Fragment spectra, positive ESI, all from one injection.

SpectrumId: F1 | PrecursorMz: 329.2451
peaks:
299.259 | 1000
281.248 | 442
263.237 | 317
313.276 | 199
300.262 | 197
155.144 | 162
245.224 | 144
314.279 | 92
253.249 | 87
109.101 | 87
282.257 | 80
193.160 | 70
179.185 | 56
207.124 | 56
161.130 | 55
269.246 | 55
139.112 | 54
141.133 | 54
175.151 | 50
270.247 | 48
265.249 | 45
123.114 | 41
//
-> Ion formula probably C20H34NaO2+. This ion alone may not settle the call. Much of the strong signal is not assigned to this ion. Retention 592 s.

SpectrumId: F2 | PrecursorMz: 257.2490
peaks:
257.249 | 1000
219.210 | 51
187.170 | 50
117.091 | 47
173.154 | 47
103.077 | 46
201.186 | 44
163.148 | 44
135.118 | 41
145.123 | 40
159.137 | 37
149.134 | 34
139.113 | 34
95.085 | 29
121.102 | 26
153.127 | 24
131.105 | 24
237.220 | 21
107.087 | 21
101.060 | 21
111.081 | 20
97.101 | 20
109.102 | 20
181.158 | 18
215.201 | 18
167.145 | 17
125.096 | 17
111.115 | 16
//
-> Ion formula probably C16H33O2+. Confidence 0.80. Retention 597 s.
Peak assignments: 95.085: C7H11+; 97.101: C7H13+; 101.060: C5H9O2+; 103.077: C5H11O2+; 107.087: C8H11+; 109.102: C8H13+; 111.081: C7H11O+; 117.091: C6H13O2+; 121.102: C9H13+; 125.096: C8H13O+; 135.118: C10H15+; 139.113: C9H15O+; 145.123: C8H17O2+; 159.137: C9H19O2+; 173.154: C10H21O2+; 187.170: C11H23O2+; 201.186: C12H25O2+; 215.201: C13H27O2+; 257.249: C16H33O2+ (precursor)

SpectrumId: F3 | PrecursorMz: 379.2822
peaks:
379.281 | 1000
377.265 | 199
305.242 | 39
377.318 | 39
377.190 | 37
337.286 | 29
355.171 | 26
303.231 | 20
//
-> Ion formula C21H40NaO4+; adduct and structure open. A better scan would help confirm this. Retention 598 s.

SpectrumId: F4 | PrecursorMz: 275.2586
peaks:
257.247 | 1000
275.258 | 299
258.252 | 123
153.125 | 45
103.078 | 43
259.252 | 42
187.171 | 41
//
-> C16H35O3+; most likely C16H34O3 as [M+H]+. No structure assigned. Confidence 0.76. Retention 598 s.
Peak assignments: 187.171: C11H23O2+; 257.247: C16H33O2+; 275.258: C16H35O3+ (precursor)

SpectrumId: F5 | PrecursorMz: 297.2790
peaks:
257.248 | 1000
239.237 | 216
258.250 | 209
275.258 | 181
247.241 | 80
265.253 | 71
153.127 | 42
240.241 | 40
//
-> A weak lead: FA 18:1 methyl ester, C19H36O2, [M+H]+. Confidence 0.64. Retention 599 s.
Peak assignments: 153.127: C10H17O+; 239.237: C16H31O+; 247.241: C18H31+; 257.248: C16H33O2+; 265.253: C18H33O+

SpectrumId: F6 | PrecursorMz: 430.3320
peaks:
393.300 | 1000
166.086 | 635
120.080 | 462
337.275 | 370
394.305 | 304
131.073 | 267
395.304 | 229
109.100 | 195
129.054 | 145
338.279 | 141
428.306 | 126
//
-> A weak lead: FA 18:1 amide of phenylalanine, C27H43NO3, [M+H]+. Confidence 0.56. Retention 604 s.
Peak assignments: 109.100: C8H13+; 120.080: C8H10N+; 129.054: C6H9O3+; 166.086: C9H12NO2+; 337.275: C21H37O3+

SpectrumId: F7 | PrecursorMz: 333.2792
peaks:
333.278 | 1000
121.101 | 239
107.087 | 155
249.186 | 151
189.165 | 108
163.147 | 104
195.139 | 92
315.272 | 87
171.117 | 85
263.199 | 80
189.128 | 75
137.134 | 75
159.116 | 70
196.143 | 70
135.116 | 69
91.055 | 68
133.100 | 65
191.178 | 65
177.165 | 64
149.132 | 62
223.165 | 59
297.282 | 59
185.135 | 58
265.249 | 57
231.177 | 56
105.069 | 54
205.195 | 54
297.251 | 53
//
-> A weak lead: FA 22:4, C22H36O2, [M+H]+. Confidence 0.65. Retention 605 s.
Peak assignments: 91.055: C7H7+; 105.069: C8H9+; 107.087: C8H11+; 121.101: C9H13+; 133.100: C10H13+; 135.116: C10H15+; 137.134: C10H17+; 149.132: C11H17+; 159.116: C12H15+; 171.117: C13H15+; 177.165: C13H21+; 189.128: C13H17O+; 189.165: C14H21+; 195.139: C12H19O2+; 205.195: C15H25+; 249.186: C16H25O2+; 263.199: C17H27O2+; 333.278: C22H37O2+ (precursor)

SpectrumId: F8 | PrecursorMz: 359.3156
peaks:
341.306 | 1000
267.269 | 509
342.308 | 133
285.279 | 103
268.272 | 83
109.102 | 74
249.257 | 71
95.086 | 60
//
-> Probably MG 18:0, C21H42O4, as [M+H]+. Confidence 0.75. Retention 606 s.
Peak assignments: 95.086: C7H11+; 109.102: C8H13+; 249.257: C18H33+; 267.269: C18H35O+; 285.279: C18H37O2+; 341.306: C21H41O3+

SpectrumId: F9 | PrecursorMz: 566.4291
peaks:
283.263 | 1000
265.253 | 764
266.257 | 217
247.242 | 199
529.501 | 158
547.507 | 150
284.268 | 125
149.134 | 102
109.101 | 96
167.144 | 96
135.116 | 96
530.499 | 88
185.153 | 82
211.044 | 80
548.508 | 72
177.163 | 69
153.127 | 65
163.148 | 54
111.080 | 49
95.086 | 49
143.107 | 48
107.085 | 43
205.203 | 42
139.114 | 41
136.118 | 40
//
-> By mass alone: 163.148 C12H19+, 149.134 C11H17+. Retention 607 s.

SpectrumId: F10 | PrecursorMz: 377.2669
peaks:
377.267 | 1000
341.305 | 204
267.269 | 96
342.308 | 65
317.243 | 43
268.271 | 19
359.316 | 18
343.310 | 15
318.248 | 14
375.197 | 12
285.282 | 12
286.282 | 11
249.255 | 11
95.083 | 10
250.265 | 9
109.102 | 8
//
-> Ion formula probably C21H38NaO4+. This ion alone may not settle the call. Retention 607 s.

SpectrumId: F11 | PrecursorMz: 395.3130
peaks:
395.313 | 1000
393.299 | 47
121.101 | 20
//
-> Ion formula C22H44NaO4+; adduct and structure open. This ion alone may not settle the call. Retention 608 s.

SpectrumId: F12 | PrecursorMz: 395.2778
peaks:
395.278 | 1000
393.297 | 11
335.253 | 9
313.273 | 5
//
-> Ion formula probably C21H40NaO5+. This ion alone may not settle the call. Retention 609 s.

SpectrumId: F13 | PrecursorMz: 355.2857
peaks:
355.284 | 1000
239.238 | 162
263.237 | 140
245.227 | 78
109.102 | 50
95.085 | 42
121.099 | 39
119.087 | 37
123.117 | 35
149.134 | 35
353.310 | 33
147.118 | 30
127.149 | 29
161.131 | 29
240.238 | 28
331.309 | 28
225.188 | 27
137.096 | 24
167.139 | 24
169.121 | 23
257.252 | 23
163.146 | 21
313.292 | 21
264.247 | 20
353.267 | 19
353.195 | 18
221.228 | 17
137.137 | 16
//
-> Probably MG 18:2, C21H38O4, as [M+H]+. Confidence 0.76. Retention 610 s.
Peak assignments: 95.085: C7H11+; 109.102: C8H13+; 123.117: C9H15+; 127.149: C9H19+; 137.096: C9H13O+; 147.118: C11H15+; 149.134: C11H17+; 221.228: C16H29+; 239.238: C16H31O+; 245.227: C18H29+; 263.237: C18H31O+; 355.284: C21H39O4+ (precursor)

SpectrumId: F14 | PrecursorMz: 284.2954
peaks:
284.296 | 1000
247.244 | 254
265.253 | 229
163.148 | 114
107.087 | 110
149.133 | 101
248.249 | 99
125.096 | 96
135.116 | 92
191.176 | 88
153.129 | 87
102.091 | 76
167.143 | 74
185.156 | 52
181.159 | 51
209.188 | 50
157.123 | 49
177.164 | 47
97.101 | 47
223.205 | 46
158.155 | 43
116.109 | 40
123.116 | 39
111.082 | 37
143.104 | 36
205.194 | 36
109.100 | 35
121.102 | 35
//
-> Ion formula probably C18H38NO+. Retention 611 s.

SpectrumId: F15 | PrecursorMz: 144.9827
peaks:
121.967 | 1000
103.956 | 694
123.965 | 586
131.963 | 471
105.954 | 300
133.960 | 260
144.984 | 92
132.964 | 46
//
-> Likely inorganic or metal-containing ion. Confidence 0.80. Retention 614 s.

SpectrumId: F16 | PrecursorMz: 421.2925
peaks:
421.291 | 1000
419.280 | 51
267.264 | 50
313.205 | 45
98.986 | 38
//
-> Ion formula C23H42NaO5+; adduct and structure open. This ion alone may not settle the call. Retention 617 s.

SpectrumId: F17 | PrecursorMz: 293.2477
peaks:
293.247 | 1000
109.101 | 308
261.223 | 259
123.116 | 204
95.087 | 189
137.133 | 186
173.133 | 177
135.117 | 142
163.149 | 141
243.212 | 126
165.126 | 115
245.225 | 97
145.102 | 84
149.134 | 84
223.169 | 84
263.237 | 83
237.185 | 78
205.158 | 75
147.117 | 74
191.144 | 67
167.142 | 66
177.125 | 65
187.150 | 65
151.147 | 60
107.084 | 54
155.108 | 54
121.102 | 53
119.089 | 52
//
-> A weak lead: FA 18:3 methyl ester, C19H32O2, [M+H]+. Confidence 0.65. Retention 617 s.
Peak assignments: 95.087: C7H11+; 107.084: C8H11+; 109.101: C8H13+; 121.102: C9H13+; 123.116: C9H15+; 135.117: C10H15+; 137.133: C10H17+; 145.102: C11H13+; 147.117: C11H15+; 149.134: C11H17+; 151.147: C11H19+; 155.108: C9H15O2+; 163.149: C12H19+; 165.126: C11H17O+; 191.144: C13H19O+; 205.158: C14H21O+; 223.169: C14H23O2+; 237.185: C15H25O2+; 243.212: C18H27+; 245.225: C18H29+; 261.223: C18H29O+; 263.237: C18H31O+; 293.247: C19H33O2+ (precursor)

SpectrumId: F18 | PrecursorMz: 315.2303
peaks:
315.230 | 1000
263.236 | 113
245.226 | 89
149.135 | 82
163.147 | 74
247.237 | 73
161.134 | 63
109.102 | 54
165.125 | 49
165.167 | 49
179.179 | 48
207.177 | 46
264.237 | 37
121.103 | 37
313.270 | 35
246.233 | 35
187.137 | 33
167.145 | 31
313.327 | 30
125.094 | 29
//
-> Ion formula C19H32NaO2+; adduct and structure open. This ion alone may not settle the call. Retention 619 s.

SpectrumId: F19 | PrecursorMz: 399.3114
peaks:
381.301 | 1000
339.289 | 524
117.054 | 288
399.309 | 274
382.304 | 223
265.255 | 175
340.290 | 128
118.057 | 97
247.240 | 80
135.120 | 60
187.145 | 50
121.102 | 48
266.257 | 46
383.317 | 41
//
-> Ion formula probably C23H43O5+. Retention 620 s.
Peak assignments: 117.054: C5H9O3+; 121.102: C9H13+; 265.255: C18H33O+; 339.289: C21H39O3+; 381.301: C23H41O4+; 399.309: C23H43O5+ (precursor)

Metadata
Organism or sample type: Homo sapiens
Instrument: maXis
Study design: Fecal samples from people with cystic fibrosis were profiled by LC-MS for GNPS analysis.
Material: feces
Clinical group: cystic fibrosis
Dataset: CF Fecal study
Keywords: cystic fibrosis, fecal
MassIVE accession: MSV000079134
